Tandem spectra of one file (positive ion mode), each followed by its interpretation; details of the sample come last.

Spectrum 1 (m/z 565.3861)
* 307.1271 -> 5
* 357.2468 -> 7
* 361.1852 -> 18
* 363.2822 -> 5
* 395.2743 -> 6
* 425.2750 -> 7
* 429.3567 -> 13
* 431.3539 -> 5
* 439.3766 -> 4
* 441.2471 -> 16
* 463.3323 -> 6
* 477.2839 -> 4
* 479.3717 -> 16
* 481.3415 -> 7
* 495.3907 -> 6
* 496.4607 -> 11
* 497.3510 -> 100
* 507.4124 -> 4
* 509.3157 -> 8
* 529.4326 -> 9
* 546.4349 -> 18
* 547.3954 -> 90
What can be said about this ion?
Tentative composition C36H53O5+. This scan alone may not settle the call. Much of the strong signal is not assigned to this ion. Observed at 11.3 min.

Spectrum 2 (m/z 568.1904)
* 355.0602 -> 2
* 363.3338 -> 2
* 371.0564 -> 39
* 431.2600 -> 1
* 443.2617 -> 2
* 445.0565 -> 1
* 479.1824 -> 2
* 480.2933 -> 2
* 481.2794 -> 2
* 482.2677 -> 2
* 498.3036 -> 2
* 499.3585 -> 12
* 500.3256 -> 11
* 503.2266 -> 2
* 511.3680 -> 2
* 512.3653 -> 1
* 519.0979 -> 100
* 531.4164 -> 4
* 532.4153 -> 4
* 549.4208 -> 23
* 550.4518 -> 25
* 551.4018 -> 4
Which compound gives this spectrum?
Reads as siloxane background ion. This scan alone may not settle the call. Estimated probability 0.93. Observed at 11.3 min.

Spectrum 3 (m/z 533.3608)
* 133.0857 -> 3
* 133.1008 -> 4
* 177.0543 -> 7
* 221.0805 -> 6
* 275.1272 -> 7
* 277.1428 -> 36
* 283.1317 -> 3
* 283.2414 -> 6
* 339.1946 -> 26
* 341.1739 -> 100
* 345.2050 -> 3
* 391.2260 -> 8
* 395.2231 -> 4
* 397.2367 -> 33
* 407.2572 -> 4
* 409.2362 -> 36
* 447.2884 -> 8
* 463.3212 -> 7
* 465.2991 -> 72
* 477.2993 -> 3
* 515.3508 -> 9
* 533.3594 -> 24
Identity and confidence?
Tentative composition C35H49O4+. Estimated probability 0.87. Observed at 11.3 min.
Peaks: 133.1008 C10H13+; 177.0543 C10H9O3+; 221.0805 C12H13O4+; 275.1272 C16H19O4+; 277.1428 C16H21O4+; 283.2414 C21H31+; 339.1946 C22H27O3+; 341.1739 C21H25O4+; 391.2260 C26H31O3+; 397.2367 C25H33O4+; 409.2362 C26H33O4+; 447.2884 C30H39O3+; 463.3212 C31H43O3+; 465.2991 C30H41O4+; 515.3508 C35H47O3+; 533.3594 C35H49O4+ precursor

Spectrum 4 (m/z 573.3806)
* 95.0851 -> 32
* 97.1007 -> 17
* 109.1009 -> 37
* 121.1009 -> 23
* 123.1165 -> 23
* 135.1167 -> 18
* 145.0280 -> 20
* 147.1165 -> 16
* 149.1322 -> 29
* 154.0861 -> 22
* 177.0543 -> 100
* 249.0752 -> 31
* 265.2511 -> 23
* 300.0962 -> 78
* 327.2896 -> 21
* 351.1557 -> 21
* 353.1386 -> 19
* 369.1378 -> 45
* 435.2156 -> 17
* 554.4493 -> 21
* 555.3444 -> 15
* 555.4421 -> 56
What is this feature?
Small ions: 154.0861 C8H12NO2+, 149.1322 C11H17+, 147.1165 C11H15+, 135.1167 C10H15+, 123.1165 C9H15+, 121.1009 C9H13+, 109.1009 C8H13+, 97.1007 C7H13+, 95.0851 C7H11+. Observed at 11.4 min.

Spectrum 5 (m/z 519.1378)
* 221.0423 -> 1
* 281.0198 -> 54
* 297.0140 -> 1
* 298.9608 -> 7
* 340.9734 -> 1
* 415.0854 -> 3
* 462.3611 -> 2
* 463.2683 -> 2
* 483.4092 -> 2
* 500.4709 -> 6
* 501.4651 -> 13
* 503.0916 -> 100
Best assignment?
Reads as siloxane background ion. This scan alone may not settle the call. Estimated probability 0.93. Observed at 11.4 min.

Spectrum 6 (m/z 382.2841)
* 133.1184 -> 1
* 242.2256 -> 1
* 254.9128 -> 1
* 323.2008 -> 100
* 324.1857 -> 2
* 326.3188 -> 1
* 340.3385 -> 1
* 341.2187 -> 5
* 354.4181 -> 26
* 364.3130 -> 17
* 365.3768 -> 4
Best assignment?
Tentative composition C24H36N3O+. This scan alone may not settle the call. Observed at 11.4 min.

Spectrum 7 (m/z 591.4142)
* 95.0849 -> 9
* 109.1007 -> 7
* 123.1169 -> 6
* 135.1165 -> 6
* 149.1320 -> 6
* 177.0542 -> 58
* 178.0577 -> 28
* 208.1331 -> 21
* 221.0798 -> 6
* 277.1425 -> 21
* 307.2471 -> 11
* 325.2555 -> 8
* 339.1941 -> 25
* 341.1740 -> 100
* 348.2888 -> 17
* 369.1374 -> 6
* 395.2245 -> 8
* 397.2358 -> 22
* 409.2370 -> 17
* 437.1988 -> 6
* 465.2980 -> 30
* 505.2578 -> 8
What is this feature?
Small ions: 149.1320 C11H17+, 135.1165 C10H15+, 123.1169 C9H15+, 109.1007 C8H13+, 95.0849 C7H11+. Formula candidates: C37H55N2O4+, score 0.19. Observed at 11.4 min.

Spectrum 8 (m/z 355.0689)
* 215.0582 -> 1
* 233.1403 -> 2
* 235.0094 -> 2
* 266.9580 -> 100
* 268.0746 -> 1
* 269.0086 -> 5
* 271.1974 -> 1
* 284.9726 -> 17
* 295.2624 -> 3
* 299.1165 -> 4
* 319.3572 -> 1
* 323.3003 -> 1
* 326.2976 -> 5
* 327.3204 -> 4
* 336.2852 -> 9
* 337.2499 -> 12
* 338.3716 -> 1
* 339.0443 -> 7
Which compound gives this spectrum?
Reads as siloxane background ion. This scan alone may not settle the call. Estimated probability 0.93. Observed at 11.4 min.

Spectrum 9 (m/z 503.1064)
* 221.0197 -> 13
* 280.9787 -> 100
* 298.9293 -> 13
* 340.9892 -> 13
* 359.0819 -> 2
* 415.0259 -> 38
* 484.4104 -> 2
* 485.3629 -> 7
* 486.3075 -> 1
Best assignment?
Reads as siloxane background ion. This scan alone may not settle the call. Estimated probability 0.93. Observed at 11.4 min.

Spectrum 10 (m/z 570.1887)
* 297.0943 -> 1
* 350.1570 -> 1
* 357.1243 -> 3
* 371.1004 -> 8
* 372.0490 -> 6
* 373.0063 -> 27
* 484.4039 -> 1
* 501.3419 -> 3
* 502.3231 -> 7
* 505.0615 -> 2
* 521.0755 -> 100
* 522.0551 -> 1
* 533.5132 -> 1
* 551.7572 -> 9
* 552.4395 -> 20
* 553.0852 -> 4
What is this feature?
Tentative composition C28H32N3O8S+. Much of the strong signal is not assigned to this ion. Observed at 11.5 min.

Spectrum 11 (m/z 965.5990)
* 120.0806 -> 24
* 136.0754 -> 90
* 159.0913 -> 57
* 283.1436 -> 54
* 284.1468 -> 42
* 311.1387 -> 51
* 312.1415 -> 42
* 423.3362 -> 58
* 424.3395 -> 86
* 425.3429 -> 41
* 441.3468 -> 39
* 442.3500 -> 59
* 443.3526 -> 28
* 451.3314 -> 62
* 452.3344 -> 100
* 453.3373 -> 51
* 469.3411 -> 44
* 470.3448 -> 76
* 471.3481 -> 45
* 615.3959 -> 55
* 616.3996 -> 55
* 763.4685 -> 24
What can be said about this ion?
Small ions: 159.0913 C10H11N2+, 136.0754 C8H10NO+, 120.0806 C8H10N+. Observed at 11.5 min.

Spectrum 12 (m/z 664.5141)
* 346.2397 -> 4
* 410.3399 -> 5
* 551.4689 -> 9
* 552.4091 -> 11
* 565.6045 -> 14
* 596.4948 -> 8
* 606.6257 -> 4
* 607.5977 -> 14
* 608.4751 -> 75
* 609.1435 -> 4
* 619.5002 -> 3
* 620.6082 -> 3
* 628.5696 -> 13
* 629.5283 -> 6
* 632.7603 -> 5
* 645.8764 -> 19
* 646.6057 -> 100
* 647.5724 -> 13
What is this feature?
Reads as inorganic or metal-containing ion. Estimated probability 0.65. Observed at 11.6 min.

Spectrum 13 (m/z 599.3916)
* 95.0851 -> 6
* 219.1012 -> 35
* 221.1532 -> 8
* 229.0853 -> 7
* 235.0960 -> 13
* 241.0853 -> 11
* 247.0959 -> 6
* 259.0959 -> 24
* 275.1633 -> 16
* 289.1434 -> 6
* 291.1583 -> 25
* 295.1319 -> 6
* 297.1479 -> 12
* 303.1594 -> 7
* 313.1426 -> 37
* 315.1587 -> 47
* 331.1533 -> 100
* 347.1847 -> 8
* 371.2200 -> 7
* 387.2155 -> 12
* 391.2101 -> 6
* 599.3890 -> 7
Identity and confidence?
Tentative composition C36H55O7+. This ion alone may not settle the call. Estimated probability 0.63. Observed at 11.6 min.
Peaks: 95.0851 C7H11+; 219.1012 C13H15O3+; 221.1532 C14H21O2+; 229.0853 C14H13O3+; 235.0960 C13H15O4+; 241.0853 C15H13O3+; 247.0959 C14H15O4+; 259.0959 C15H15O4+; 275.1633 C17H23O3+; 289.1434 C17H21O4+; 291.1583 C17H23O4+; 295.1319 C19H19O3+; 297.1479 C19H21O3+; 303.1594 C18H23O4+; 313.1426 C19H21O4+; 315.1587 C19H23O4+; 331.1533 C19H23O5+; 347.1847 C20H27O5+; 371.2200 C23H31O4+; 387.2155 C23H31O5+; 391.2101 C22H31O6+; 599.3890 C36H55O7+ precursor

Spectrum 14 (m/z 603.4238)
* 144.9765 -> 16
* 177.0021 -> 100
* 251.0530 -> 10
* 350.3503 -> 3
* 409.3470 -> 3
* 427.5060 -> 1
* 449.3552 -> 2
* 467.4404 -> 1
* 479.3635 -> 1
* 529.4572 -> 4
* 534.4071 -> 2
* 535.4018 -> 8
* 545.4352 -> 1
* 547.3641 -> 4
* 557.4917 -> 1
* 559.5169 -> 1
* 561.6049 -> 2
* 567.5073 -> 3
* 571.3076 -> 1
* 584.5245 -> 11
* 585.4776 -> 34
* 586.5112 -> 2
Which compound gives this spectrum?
Tentative composition C36H59O7+. Estimated probability 0.84. Observed at 11.6 min.
Peaks: 144.9765 C4HO6+; 177.0021 C5H5O7+

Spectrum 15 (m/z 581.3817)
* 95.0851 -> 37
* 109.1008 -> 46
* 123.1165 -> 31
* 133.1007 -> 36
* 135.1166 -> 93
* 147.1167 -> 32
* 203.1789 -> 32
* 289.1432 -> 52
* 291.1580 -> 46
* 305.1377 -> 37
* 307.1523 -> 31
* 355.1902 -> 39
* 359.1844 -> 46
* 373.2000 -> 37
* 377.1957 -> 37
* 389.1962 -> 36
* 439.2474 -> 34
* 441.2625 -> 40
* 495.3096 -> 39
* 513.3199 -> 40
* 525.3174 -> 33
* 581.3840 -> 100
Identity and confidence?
Tentative composition C36H53O6+. Estimated probability 0.70. Observed at 11.6 min.
Peaks: 95.0851 C7H11+; 109.1008 C8H13+; 123.1165 C9H15+; 133.1007 C10H13+; 135.1166 C10H15+; 147.1167 C11H15+; 203.1789 C15H23+; 289.1432 C17H21O4+; 291.1580 C17H23O4+; 305.1377 C17H21O5+; 307.1523 C17H23O5+; 355.1902 C22H27O4+; 359.1844 C21H27O5+; 373.2000 C22H29O5+; 377.1957 C21H29O6+; 389.1962 C22H29O6+; 439.2474 C27H35O5+; 441.2625 C27H37O5+; 495.3096 C31H43O5+; 513.3199 C31H45O6+; 581.3840 C36H53O6+ precursor

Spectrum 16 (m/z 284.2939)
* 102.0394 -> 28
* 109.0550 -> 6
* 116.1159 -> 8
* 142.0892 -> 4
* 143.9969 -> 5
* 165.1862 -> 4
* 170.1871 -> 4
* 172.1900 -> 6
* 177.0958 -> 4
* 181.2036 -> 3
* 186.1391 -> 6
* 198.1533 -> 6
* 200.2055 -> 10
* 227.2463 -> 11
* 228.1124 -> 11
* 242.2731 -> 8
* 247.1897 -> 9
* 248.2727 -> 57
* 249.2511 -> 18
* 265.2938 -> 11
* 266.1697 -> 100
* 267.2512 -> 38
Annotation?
Tentative composition C18H38NO+. Observed at 11.6 min.

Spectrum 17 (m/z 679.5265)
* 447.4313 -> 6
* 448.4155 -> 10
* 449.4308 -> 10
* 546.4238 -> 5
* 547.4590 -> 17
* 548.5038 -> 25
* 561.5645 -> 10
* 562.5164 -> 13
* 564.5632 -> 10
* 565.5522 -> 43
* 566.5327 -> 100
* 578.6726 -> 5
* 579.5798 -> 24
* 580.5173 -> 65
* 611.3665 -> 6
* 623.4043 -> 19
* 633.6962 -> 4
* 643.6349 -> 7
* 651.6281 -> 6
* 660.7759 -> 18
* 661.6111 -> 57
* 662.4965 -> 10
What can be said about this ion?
Reads as inorganic or metal-containing ion. Estimated probability 0.65. Observed at 11.6 min.

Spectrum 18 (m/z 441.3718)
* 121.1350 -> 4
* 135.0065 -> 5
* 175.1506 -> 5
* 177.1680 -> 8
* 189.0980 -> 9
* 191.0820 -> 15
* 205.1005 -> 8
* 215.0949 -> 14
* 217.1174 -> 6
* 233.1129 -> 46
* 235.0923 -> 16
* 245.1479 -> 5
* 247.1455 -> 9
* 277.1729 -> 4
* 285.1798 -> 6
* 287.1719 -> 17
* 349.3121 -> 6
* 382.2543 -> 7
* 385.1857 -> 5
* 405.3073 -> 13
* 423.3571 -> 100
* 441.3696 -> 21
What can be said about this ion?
Tentative composition C30H49O2+. Observed at 11.7 min.

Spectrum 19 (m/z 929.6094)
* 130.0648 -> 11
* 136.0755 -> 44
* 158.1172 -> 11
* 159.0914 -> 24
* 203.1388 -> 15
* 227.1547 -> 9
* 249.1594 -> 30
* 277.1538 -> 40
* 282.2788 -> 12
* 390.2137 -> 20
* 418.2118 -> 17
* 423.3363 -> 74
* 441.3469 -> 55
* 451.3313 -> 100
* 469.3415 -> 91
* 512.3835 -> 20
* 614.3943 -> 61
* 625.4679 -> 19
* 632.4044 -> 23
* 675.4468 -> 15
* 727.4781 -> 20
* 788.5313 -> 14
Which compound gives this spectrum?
Small ions: 159.0914 C10H11N2+, 158.1172 C8H16NO2+, 136.0755 C8H10NO+, 130.0648 C9H8N+. Observed at 11.7 min.

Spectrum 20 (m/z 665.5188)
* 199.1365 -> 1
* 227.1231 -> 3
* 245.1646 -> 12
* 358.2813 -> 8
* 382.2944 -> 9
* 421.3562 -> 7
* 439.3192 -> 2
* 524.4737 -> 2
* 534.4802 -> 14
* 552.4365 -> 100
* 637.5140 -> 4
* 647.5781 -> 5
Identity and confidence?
Ion C37H69N4O6+, likely [M+H]+ of C37H68N4O6; structure open. Class: Peptidomimetics. This scan alone may not settle the call. Estimated probability 0.84. Observed at 11.7 min.
Peaks: 245.1646 C15H21N2O+; 382.2944 C22H40NO4+; 552.4365 C31H58N3O5+

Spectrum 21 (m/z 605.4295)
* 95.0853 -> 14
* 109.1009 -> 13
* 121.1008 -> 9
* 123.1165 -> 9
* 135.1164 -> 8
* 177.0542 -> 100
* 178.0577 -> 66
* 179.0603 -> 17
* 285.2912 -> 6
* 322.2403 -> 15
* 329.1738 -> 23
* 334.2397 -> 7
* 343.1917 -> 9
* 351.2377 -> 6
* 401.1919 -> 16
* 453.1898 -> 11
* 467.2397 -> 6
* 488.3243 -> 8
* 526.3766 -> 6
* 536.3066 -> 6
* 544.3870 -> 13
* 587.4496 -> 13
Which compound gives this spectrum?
Small ions: 135.1164 C10H15+, 123.1165 C9H15+, 121.1008 C9H13+, 109.1009 C8H13+, 95.0853 C7H11+. Observed at 11.7 min.

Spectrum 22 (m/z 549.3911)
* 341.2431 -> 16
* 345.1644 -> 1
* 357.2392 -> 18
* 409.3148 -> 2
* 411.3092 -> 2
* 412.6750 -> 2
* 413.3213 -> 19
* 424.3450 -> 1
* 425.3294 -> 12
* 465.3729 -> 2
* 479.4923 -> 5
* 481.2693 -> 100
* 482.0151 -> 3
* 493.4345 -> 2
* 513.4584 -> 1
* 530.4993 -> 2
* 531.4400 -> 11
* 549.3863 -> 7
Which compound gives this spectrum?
Tentative composition C36H53O4+. This scan alone may not settle the call. Much of the strong signal is not assigned to this ion. Observed at 11.8 min.

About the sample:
Source given for the study: soil microbial community
Instrument: LTQ Orbitrap Velos Pro
Study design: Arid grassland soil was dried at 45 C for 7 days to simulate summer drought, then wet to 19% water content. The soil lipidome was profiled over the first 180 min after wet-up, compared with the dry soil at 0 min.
Sample metadata: treatment: rewetting with water to 19% gravimetric water; method: LC-MS/MS positive mode, reversed-phase lipidomics; time: 10 min after wet-up; material: arid grassland soil
Data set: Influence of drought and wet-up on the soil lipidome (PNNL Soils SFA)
